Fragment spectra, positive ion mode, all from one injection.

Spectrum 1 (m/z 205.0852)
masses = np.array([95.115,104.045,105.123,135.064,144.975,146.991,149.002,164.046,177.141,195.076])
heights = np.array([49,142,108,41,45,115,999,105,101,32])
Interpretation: Ion formula probably C12H13O3+. This scan alone may not settle the call. Some main peaks are unassigned, so the spectrum may be mixed. Eluted at 10.8 min.

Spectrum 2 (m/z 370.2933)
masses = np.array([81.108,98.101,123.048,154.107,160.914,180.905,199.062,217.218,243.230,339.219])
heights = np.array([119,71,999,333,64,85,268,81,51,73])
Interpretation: Ion formula probably C21H40NO4+. This scan alone may not settle the call. Some main peaks are unassigned, so the spectrum may be mixed. Eluted at 8.2 min.

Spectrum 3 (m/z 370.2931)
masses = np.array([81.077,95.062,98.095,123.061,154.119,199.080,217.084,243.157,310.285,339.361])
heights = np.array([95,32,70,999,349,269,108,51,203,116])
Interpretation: Ion formula probably C21H40NO4+. Some main peaks are unassigned, so the spectrum may be mixed. Eluted at 6.9 min.

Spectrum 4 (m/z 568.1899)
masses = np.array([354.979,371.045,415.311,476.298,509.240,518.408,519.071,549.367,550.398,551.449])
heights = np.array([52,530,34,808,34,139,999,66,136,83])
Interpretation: Likely siloxane background ion. This scan alone may not settle the call. Confidence 0.93. Eluted at 11.0 min.

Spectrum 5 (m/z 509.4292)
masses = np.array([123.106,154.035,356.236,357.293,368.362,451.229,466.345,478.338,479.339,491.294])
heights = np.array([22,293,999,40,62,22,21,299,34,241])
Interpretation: Ion formula probably C30H57N2O4+. This scan alone may not settle the call. Some main peaks are unassigned, so the spectrum may be mixed. Eluted at 9.4 min.

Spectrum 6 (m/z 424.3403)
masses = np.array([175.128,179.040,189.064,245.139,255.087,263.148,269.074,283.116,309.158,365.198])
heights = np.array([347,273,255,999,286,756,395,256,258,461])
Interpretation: Ion formula probably C25H46NO4+. Eluted at 6.5 min.

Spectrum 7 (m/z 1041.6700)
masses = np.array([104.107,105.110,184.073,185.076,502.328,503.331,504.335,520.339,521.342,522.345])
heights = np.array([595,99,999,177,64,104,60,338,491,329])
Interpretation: Ion formula probably C52H101N2O14P2+. The selected precursor is its M+2 isotope peak. Confidence 0.65. Eluted at 6.8 min.

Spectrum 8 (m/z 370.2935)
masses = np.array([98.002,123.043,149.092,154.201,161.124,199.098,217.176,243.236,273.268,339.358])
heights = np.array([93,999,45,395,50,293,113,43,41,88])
annotation = ["","C7H7O2+","","","","","","","",""]
Interpretation: Ion formula probably C21H40NO4+. Confidence 0.85. Eluted at 8.5 min.

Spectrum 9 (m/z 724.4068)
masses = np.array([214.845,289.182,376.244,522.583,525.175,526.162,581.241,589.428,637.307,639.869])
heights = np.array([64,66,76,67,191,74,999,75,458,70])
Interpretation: Ranked ion formulas (unconfirmed): C34H62NO15+ (score 0.39, explains 48%). Eluted at 7.8 min.

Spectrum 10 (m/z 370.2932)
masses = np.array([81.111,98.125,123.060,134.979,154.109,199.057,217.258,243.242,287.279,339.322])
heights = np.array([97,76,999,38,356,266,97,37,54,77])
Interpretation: Ion formula probably C21H40NO4+. This scan alone may not settle the call. Some main peaks are unassigned, so the spectrum may be mixed. Eluted at 9.1 min.

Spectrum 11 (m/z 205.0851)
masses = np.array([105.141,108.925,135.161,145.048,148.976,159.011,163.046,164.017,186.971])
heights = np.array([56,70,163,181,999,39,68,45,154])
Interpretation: Ion formula probably C12H13O3+. This scan alone may not settle the call. Some main peaks are unassigned, so the spectrum may be mixed. Eluted at 8.5 min.

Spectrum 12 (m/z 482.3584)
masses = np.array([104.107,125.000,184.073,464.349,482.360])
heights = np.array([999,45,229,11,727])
annotation = ["C5H14NO+","C2H6O4P+","C5H15NO4P+","","precursor"]
Interpretation: Likely the lipid LPC O-16:0 (C24H52NO6P, [M+H]+). Confidence 0.84. Eluted at 8.1 min.

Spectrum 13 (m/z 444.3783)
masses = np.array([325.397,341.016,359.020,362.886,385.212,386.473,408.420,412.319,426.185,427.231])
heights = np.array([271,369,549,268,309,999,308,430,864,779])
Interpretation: Ion formula probably C24H50N3O4+. This scan alone may not settle the call. Some main peaks are unassigned, so the spectrum may be mixed. Eluted at 9.6 min.

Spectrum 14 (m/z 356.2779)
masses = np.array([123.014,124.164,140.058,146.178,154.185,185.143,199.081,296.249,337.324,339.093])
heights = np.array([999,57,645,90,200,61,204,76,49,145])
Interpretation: Ion formula probably C20H38NO4+. This scan alone may not settle the call. Some main peaks are unassigned, so the spectrum may be mixed. Eluted at 9.4 min.

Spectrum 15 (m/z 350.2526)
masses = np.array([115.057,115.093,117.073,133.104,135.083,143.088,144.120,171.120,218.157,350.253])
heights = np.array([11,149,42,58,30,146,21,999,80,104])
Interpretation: Ranked ion formulas (unconfirmed): C18H40NOS2+ (score 0.16, explains 82%). Eluted at 8.6 min.

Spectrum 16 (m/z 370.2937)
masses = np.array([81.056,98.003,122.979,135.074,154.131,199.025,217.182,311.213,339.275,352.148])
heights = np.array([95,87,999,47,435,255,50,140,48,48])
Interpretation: Ion formula probably C21H40NO4+. This scan alone may not settle the call. Some main peaks are unassigned, so the spectrum may be mixed. Eluted at 10.8 min.

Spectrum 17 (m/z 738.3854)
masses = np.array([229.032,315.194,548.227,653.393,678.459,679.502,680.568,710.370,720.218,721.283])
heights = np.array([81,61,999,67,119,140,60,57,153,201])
annotation = ["","","","C41H53N2O5+ (loss of CH4KNO)","","","","","",""]
Interpretation: Tentatively Antioxidant TH-1790, Cc1cc(C(C)(C)C)c(O)c(C)c1Cn1c(=O)n(Cc2c(C)cc(C(C)(C)C)c(O)c2C)c(=O)n(Cc2c(C)cc(C(C)(C)C)c(O)c2C)c1=O (C42H57N3O6, [M+K]+). This ion alone may not settle the call. Confidence 0.59. Eluted at 10.6 min.

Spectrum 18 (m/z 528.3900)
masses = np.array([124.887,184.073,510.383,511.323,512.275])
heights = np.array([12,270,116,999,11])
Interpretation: Ion formula probably C29H54NO7+. This scan alone may not settle the call. Some main peaks are unassigned, so the spectrum may be mixed. Eluted at 7.6 min.

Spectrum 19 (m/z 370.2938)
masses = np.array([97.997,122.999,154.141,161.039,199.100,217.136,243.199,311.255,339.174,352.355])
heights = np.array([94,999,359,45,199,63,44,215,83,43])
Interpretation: Ion formula probably C21H40NO4+. This scan alone may not settle the call. Eluted at 10.5 min.

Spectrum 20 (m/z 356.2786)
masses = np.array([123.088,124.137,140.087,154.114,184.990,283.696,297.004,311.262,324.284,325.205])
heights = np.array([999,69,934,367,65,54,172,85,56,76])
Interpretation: Ion formula probably C20H38NO4+. This scan alone may not settle the call. Some main peaks are unassigned, so the spectrum may be mixed. Eluted at 9.8 min.

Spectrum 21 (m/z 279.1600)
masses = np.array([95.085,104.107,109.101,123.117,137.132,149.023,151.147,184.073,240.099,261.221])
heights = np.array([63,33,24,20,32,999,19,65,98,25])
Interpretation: By mass alone: 95.085 C7H11+. Ranked ion formulas (unconfirmed): C13H27O4S+ (score 0.23, explains 60%). Eluted at 6.9 min.

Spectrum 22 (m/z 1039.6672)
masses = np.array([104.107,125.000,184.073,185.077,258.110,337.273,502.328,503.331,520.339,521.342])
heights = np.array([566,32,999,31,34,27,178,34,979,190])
annotation = ["C5H14NO+","","C5H15NO4P+","","","","","","",""]
Interpretation: Ion formula probably C52H101N2O14P2+. Class: Glycerophospholipids. Confidence 0.84. Eluted at 6.7 min.

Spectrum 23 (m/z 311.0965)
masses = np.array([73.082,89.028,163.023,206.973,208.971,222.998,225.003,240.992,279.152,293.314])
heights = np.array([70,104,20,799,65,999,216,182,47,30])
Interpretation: Likely siloxane background ion. This scan alone may not settle the call. Confidence 0.93. Eluted at 8.2 min.

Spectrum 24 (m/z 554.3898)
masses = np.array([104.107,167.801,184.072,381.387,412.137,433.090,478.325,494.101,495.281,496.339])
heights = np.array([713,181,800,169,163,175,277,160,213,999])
annotation = ["C5H14NO+","","C5H15NO4P+","","","","","","","C24H51NO7P+ (loss of C2H6N2)"]
Interpretation: Ion formula probably C26H57N3O7P+. This scan alone may not settle the call. Confidence 0.71. Eluted at 7.4 min.

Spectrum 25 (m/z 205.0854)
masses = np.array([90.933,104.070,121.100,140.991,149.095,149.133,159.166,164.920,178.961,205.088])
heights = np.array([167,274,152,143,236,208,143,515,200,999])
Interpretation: Ion formula probably C12H13O3+. This scan alone may not settle the call. Eluted at 9.6 min.

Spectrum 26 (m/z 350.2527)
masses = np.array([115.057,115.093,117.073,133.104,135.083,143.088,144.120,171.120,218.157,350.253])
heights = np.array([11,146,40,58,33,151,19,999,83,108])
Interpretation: Ranked ion formulas (unconfirmed): C18H40NOS2+ (score 0.18, explains 82%). Eluted at 7.0 min.

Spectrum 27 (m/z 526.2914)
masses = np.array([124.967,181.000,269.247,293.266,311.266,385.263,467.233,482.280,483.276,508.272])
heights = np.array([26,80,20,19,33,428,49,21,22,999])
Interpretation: Ion formula probably C27H45NO7P+. This scan alone may not settle the call. Eluted at 6.7 min.

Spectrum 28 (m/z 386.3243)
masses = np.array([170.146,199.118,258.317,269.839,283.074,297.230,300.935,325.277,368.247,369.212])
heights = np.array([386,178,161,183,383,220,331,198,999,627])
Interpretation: Ion formula probably C22H44NO4+. Eluted at 9.7 min.

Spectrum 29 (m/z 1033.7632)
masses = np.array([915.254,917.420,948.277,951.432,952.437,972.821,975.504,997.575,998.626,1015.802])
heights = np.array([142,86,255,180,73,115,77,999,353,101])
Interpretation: Ion formula probably C52H109N2O17+. This ion alone may not settle the call. Some main peaks are unassigned, so the spectrum may be mixed. Eluted at 10.9 min.

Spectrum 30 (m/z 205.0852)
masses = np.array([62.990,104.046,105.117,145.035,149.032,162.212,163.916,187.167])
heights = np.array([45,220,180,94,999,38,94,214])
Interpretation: Ion formula probably C12H13O3+. This scan alone may not settle the call. Some main peaks are unassigned, so the spectrum may be mixed. Eluted at 10.3 min.

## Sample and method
Organism: Homo sapiens
Mass spectrometer: LTQ Velos ETD
Sample: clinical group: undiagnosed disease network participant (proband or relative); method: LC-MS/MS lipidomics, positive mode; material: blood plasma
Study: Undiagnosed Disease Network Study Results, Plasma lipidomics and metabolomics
